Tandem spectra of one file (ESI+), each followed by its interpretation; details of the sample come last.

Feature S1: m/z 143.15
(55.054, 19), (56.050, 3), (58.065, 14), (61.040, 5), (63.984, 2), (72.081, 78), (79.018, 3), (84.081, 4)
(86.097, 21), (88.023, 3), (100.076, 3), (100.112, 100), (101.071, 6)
Possibly a dimer of the ion at 72.081. It comes off at 595 s.

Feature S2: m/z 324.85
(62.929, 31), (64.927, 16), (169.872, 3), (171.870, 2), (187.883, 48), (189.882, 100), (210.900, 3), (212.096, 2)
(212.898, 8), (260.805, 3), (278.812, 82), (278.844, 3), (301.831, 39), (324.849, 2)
Likely inorganic or metal-containing ion. Estimated probability 0.80. It comes off at 595 s.

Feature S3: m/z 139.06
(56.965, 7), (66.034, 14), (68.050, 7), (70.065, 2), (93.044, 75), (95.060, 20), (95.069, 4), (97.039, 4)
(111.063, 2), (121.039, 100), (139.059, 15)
Low-mass fragments fit 95.060 C5H7N2+, 93.044 C5H5N2+, 68.050 C4H6N+, 66.034 C4H4N+. It comes off at 596 s.

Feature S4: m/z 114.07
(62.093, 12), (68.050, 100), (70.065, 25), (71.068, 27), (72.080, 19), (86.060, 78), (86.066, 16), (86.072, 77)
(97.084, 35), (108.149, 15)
Not annotated. It comes off at 596 s.

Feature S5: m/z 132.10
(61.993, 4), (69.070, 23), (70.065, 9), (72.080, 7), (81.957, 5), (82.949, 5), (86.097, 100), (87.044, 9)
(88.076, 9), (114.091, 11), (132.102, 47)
Low-mass fragments fit 114.091 C6H12NO+, 88.076 C4H10NO+, 87.044 C4H7O2+, 72.080 C4H10N+, 69.070 C5H9+. It comes off at 597 s.

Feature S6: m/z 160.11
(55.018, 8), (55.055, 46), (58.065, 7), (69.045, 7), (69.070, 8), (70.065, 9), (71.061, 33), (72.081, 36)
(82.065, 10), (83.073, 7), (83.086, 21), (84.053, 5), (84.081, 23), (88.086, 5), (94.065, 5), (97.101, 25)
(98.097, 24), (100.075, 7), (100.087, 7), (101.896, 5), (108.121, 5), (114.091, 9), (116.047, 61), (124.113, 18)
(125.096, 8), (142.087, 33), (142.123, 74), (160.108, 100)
Low-mass fragments fit 98.097 C6H12N+, 97.101 C7H13+, 94.065 C6H8N+, 84.081 C5H10N+, 83.086 C6H11+, 82.065 C5H8N+, 72.081 C4H10N+, 71.061 C3H7N2+, 70.065 C4H8N+, 69.070 C5H9+, 69.045 C3H5N2+, 58.065 C3H8N+, 55.055 C4H7+, 55.018 C3H3O+. It comes off at 599 s.

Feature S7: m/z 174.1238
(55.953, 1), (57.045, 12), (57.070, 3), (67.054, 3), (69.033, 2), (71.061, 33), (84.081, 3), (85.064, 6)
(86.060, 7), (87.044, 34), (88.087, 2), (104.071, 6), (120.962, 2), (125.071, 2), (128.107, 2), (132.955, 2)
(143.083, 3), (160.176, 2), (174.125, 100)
Low-mass fragments fit 128.107 C7H14NO+, 104.071 C4H10NO2+, 88.087 C3H10N3+, 87.044 C4H7O2+, 86.060 C4H8NO+, 84.081 C5H10N+, 71.061 C3H7N2+, 69.033 C4H5O+, 67.054 C5H7+, 57.070 C4H9+, 57.045 C2H5N2+. It comes off at 599 s.

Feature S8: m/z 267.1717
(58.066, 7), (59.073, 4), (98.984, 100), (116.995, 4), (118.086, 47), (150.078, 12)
Low-mass fragments fit 118.086 C5H12NO2+, 58.066 C3H8N+. It comes off at 600 s.

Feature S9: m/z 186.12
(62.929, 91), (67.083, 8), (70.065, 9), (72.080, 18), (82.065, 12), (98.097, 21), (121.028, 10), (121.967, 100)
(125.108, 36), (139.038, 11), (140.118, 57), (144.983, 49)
Low-mass fragments fit 125.108 C7H13N2+, 72.080 C4H10N+. It comes off at 602 s.

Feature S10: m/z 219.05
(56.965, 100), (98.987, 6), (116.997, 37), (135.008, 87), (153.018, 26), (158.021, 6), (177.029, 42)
Probably not a sample metabolite as such: calcium adduct ion, CaC3H14N3O4Na+. Estimated probability 0.62. It comes off at 602 s.

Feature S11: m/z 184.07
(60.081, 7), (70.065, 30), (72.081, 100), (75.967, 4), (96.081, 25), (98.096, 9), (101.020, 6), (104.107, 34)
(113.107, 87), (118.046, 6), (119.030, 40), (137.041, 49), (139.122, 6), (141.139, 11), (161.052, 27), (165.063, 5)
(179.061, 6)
Low-mass fragments fit 60.081 C3H10N+. It comes off at 602 s.

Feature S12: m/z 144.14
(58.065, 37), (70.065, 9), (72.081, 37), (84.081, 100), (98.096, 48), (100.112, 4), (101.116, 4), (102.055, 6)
Low-mass fragments fit 98.096 C6H12N+, 84.081 C5H10N+, 72.081 C4H10N+, 70.065 C4H8N+, 58.065 C3H8N+. It comes off at 602 s.

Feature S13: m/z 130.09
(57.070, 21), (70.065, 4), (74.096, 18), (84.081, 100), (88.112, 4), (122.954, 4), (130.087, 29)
Unknown. It comes off at 603 s.

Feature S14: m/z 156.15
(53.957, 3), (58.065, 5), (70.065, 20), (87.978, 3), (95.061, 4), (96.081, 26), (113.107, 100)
Low-mass fragments fit 113.107 C6H13N2+, 96.081 C6H10N+, 70.065 C4H8N+, 58.065 C3H8N+. It comes off at 603 s.

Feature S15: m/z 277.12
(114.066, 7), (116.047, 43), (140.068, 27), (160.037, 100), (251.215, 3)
Unknown. It comes off at 604 s.

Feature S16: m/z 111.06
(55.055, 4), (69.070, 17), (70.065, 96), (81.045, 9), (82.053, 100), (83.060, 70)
Unassigned. It comes off at 604 s.

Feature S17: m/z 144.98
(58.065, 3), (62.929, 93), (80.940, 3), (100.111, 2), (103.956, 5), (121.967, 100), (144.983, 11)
Likely inorganic or metal-containing ion. Estimated probability 0.80. It comes off at 604 s.

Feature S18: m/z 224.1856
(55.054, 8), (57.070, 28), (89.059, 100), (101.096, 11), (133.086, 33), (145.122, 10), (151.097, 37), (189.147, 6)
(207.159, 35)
Unknown. It comes off at 605 s.

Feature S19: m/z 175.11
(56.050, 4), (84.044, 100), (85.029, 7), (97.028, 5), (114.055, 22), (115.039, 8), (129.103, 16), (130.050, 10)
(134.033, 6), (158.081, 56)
Low-mass fragments fit 130.050 C5H8NO3+, 114.055 C5H8NO2+. It comes off at 605 s.

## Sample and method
Sample origin: Homo sapiens
Instrument: Q Exactive
Study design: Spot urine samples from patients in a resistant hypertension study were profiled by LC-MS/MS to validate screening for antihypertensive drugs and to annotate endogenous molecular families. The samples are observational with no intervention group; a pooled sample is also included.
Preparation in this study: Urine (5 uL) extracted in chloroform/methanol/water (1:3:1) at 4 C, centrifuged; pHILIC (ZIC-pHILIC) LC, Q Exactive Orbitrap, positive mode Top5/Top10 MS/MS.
Smoking: NonSmoker
Method: pHILIC, Q Exactive, positive mode MS/MS
Extract: chloroform/methanol/water (1:3:1)
Clinical group: resistant hypertension patients
Material: urine
Study: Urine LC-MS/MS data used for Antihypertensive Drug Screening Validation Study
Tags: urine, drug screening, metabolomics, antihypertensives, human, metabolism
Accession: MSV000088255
